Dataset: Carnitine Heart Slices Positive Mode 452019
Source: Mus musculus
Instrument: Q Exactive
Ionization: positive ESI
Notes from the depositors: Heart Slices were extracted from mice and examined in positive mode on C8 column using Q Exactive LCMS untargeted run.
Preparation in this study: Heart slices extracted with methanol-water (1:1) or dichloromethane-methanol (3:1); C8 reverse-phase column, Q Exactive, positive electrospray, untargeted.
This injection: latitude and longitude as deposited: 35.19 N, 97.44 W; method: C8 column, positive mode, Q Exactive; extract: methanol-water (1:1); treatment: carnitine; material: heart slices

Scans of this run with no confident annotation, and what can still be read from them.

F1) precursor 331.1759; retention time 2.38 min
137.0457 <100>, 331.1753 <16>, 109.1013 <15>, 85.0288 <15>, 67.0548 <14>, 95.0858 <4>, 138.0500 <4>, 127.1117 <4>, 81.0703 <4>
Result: Low-mass fragments fit 109.1013 C8H13+, 85.0288 C4H5O2+, 67.0548 C5H7+. Candidate ion formulas, none certain: C17H23N4O3+, score 0.49. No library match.

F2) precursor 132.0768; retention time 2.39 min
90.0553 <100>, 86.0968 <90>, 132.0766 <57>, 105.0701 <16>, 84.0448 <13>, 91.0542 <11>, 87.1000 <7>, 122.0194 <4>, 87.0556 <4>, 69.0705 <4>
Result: Ion formula C4H10N3O2+; adduct and structure open. Possibly formed in the source.

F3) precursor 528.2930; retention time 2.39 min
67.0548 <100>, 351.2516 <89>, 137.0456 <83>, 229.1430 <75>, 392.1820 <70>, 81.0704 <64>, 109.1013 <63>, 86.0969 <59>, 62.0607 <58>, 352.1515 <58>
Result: Low-mass fragments fit 109.1013 C8H13+, 86.0969 C5H12N+, 81.0704 C6H9+, 67.0548 C5H7+, 62.0607 C2H8NO+. Candidate ion formulas, none certain: C28H43NNaO7+, score 0.16. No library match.

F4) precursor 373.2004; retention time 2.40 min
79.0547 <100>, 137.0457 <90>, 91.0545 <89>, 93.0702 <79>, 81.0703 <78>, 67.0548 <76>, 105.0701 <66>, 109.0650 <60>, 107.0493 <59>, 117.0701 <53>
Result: Low-mass fragments fit 93.0702 C7H9+, 91.0545 C7H7+, 81.0703 C6H9+, 79.0547 C6H7+, 67.0548 C5H7+. No confident formula. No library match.

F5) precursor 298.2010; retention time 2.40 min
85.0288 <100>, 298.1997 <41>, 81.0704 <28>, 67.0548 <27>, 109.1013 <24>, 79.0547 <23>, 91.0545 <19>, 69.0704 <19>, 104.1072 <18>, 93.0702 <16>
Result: Assigned ions: 85.0288 C4H5O2+, 81.0704 C6H9+, 67.0548 C5H7+. Tentative composition C16H28NO4+. Confidence 0.88.

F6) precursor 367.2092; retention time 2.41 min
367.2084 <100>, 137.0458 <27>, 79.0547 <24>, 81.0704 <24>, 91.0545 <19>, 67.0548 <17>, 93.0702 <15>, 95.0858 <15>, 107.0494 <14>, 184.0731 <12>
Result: Low-mass fragments fit 93.0702 C7H9+, 91.0545 C7H7+, 81.0704 C6H9+, 79.0547 C6H7+, 67.0548 C5H7+. No confident formula. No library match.

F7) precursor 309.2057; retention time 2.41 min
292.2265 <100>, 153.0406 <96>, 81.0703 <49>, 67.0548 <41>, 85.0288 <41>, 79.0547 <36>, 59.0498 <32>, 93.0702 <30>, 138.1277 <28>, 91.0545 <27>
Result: Low-mass fragments fit 85.0288 C4H5O2+, 81.0703 C6H9+, 79.0547 C6H7+, 67.0548 C5H7+, 59.0498 C3H7O+. No confident formula. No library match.

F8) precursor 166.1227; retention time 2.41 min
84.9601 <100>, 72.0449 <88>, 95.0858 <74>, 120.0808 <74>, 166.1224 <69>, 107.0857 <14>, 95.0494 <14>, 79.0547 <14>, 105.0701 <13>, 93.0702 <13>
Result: Losses from the precursor: C2H6O to 120.0808. Tentative composition C10H16NO+. Confidence 0.65.

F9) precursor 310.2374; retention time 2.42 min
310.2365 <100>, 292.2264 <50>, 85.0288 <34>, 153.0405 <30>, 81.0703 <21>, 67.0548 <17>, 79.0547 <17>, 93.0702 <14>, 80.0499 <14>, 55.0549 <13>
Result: Low-mass fragments fit 93.0702 C7H9+, 85.0288 C4H5O2+, 81.0703 C6H9+, 79.0547 C6H7+, 67.0548 C5H7+. No confident formula. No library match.

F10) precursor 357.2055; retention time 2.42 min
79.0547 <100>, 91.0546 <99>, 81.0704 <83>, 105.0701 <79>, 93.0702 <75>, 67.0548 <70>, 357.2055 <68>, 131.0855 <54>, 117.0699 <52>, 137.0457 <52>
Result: Low-mass fragments fit 105.0701 C8H9+, 93.0702 C7H9+, 91.0546 C7H7+, 81.0704 C6H9+, 79.0547 C6H7+. No confident formula. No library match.

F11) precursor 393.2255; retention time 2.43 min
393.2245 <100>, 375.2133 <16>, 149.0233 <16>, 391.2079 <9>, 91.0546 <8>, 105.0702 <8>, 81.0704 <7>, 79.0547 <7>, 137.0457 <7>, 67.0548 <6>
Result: Low-mass fragments fit 105.0702 C8H9+, 91.0546 C7H7+, 81.0704 C6H9+, 79.0547 C6H7+, 67.0548 C5H7+. No confident formula. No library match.

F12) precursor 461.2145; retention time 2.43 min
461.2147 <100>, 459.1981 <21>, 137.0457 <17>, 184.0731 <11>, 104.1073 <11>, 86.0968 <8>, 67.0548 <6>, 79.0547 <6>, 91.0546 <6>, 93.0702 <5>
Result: Low-mass fragments fit 104.1073 C5H14NO+, 91.0546 C7H7+, 86.0968 C5H12N+, 79.0547 C6H7+, 67.0548 C5H7+. No confident formula. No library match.

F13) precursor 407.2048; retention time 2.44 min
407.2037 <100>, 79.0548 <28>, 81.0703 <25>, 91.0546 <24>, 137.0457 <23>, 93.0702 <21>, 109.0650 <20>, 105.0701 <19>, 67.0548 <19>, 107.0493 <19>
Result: Low-mass fragments fit 109.0650 C7H9O+, 93.0702 C7H9+, 91.0546 C7H7+, 81.0703 C6H9+, 79.0548 C6H7+. No confident formula. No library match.

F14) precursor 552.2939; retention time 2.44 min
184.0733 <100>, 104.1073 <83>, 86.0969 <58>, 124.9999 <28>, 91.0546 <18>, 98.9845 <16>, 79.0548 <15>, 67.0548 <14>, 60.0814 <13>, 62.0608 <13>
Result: Low-mass fragments fit 104.1073 C5H14NO+, 91.0546 C7H7+, 86.0969 C5H12N+, 79.0548 C6H7+, 67.0548 C5H7+. No confident formula. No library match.

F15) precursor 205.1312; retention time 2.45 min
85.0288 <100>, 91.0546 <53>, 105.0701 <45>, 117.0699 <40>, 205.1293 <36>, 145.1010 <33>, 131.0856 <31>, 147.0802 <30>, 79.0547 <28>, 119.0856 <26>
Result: Tentative composition C10H18N2NaO+. Another ion of the same compound would help confirm this. Confidence 0.85.
